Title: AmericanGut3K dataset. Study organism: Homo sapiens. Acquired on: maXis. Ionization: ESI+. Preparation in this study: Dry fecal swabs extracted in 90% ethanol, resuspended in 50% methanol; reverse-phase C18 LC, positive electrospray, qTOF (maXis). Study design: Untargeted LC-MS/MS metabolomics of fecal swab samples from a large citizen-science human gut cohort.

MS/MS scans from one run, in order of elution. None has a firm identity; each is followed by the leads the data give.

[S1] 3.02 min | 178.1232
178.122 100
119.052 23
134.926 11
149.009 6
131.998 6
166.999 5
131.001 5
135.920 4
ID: Ion formula C11H16NO+; adduct and structure open. A better scan would help confirm this.

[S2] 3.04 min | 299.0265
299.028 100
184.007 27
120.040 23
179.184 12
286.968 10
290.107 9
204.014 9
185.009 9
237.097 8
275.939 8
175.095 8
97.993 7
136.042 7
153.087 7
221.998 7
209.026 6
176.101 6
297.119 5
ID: Ion formula probably C10H11N4O3S2+. A better scan would help confirm this.

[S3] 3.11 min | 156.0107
92.048 100 C6H6N+ (O2S lost)
156.011 80 C6H6NO2S+ precursor
108.043 61
120.053 11
95.051 8
110.064 7
93.054 7
131.971 7
109.046 5
ID: Ion formula probably C6H6NO2S+. A better scan would help confirm this.

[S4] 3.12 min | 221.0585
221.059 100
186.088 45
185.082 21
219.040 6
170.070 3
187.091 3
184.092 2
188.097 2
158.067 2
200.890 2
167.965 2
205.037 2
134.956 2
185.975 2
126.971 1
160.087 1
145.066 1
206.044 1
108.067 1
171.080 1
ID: Ion formula probably C10H10ClN4+. A better scan would help confirm this.

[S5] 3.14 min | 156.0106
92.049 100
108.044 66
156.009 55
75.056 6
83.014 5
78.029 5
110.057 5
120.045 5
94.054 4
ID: Tentative formulas, best first: C6H6NO2S+ (score 0.65, explains 57%). If C6H6NO2S+: assigned ions: 108.044 C6H6NO+, 92.049 C6H6N+. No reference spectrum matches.

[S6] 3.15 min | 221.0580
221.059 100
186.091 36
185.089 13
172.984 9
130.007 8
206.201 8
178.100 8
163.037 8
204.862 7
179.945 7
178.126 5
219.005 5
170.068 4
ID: Ion formula probably C10H10ClN4+. A better scan would help confirm this.

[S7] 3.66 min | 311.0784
311.080 100 C12H15N4O4S+ precursor
156.076 51 C6H10N3O2+ (*Nc1cc(OC)nc(OC)n1)
156.009 26
245.101 13
282.074 11
218.024 11 C9H6N4OS+•
194.010 11
230.084 8
120.051 8
158.006 7
92.050 7 C6H6N+ (*c1ccc(N)cc1)
138.096 7
197.012 6 C6H5N4O2S+
235.001 6
254.148 6
110.062 6
295.197 6
131.000 5
164.118 5 C9H14N3+
246.103 5
309.132 5
188.939 4
ID: Likely Sulfadimethoxine, COc1cc(NS(=O)(=O)c2ccc(N)cc2)nc(OC)n1 (C12H14N4O4S, [M+H]+). A better scan would help confirm this.
Ranked candidates for C12H14N4O4S [M+H]+: 0.74 Sulfadimethoxine, COc1cc(NS(=O)(=O)c2ccc(N)cc2)nc(OC)n1; 0.08 sulphamoprine, COc1cc(OC)nc(NS(=O)(=O)c2ccc(N)cc2)n1; 0.05 Sulfadoxine, COc1ncnc(NS(=O)(=O)c2ccc(N)cc2)c1OC; 0.13 other

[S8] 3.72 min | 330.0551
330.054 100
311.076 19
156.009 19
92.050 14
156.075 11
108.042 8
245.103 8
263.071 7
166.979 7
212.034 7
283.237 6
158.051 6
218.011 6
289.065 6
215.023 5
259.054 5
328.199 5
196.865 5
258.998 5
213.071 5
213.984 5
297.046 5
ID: By mass alone: 92.050 C6H6N+. No formula scored well. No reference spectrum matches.

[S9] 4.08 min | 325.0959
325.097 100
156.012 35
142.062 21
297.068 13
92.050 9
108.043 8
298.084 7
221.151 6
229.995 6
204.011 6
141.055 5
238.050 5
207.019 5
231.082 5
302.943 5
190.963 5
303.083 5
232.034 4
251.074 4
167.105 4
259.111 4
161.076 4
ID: C13H17N4O4S+; most likely C13H16N4O4S as [M+H]+. No structure assigned.

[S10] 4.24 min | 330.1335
284.091 100 C16H14NO4+ (C2H6O lost)
307.209 20
285.091 19
302.106 19
228.101 10 C14H14NO2+
109.000 8
241.046 8
124.988 7
283.915 7
241.079 7
238.981 6
171.109 6
185.082 6
155.073 6
304.871 6
312.126 6
184.073 5
201.106 5
98.982 5
316.991 5
215.085 5 C17H11+
239.040 5
ID: C18H20NO5+; most likely C18H19NO5 as [M+H]+. No structure assigned.

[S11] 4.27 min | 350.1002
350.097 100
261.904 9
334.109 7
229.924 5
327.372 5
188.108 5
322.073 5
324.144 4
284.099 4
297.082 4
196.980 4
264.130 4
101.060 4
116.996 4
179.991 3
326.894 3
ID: Ion formula probably C18H17NNaO5+. This ion alone may not settle the call.

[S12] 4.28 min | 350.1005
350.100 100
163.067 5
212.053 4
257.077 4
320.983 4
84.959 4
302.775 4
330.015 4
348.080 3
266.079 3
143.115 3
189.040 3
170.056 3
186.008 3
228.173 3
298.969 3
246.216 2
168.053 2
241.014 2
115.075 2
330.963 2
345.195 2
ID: Ion formula probably C18H17NNaO5+. This ion alone may not settle the call.

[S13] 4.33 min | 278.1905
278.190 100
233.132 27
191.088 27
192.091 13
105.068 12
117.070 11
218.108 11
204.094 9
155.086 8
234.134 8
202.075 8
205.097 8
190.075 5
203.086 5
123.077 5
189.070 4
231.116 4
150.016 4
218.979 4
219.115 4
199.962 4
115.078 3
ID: Ion formula C20H24N+; adduct and structure open.

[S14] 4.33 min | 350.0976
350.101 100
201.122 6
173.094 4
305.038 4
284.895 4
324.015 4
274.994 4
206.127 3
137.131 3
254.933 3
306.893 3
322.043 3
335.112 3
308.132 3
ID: Ion formula probably C18H17NNaO5+. This ion alone may not settle the call.

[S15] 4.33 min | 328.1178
282.077 100 C16H12NO4+ (C2H6O lost)
300.087 35 C16H14NO5+ (C2H4 lost)
284.091 31 C16H14NO4+ (C2H4O lost)
328.115 11 C18H18NO5+ precursor
283.078 8
170.096 8 C12H12N+
240.065 7 C14H10NO3+ (C4H8O2 lost)
254.081 6 C15H12NO3+ (C3H6O2 lost)
301.084 4
133.084 4
144.093 4
177.118 4
283.049 4
285.090 4
258.081 3
159.117 3
322.387 3
107.087 3
243.030 3
184.167 3
207.209 3
282.036 3
ID: C18H18NO5+; most likely C18H17NO5 as [M+H]+. No structure assigned.

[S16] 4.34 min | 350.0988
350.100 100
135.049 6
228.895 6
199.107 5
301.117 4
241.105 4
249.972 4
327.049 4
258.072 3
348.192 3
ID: Ion formula probably C18H17NNaO5+. This ion alone may not settle the call.

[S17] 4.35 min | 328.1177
282.077 100 C16H12NO4+ (C2H6O lost)
300.086 55 C16H14NO5+ (C2H4 lost)
284.089 37 C16H14NO4+ (C2H4O lost)
301.094 11 C16H15NO5+•
185.084 10
165.118 7
283.078 7
328.114 6 C18H18NO5+ precursor
86.095 6
186.089 6
131.051 5
228.931 5
133.083 5
195.124 5
198.086 5
255.080 5
312.226 5
281.886 5
170.099 5
261.120 5
159.084 4
156.081 4 C11H10N+
ID: Ion formula probably C18H18NO5+. A better scan would help confirm this.

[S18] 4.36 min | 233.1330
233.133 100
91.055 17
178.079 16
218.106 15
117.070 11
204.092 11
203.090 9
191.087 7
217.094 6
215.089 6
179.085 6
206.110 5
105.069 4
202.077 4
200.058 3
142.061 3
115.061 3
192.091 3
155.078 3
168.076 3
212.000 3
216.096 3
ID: Ion formula probably C18H17+.

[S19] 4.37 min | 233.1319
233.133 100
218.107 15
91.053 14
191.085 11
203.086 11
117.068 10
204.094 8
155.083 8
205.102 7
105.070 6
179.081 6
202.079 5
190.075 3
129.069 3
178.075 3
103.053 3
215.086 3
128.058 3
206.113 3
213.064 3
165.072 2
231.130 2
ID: Ion formula C18H17+; adduct and structure open. A better scan would help confirm this.

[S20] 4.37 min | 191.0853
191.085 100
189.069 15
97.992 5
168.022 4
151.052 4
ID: Ion formula probably C15H11+.

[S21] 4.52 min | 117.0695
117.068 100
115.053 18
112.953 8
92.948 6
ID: Ion formula probably C9H9+. A better scan would help confirm this.

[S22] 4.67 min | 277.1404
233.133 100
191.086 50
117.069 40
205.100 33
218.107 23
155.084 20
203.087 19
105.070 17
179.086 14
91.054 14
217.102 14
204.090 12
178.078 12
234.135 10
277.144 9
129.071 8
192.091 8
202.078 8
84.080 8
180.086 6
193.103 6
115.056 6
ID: Ion formula probably C14H22NaO4+. This ion alone may not settle the call. Much of the strong signal is not assigned to this ion.
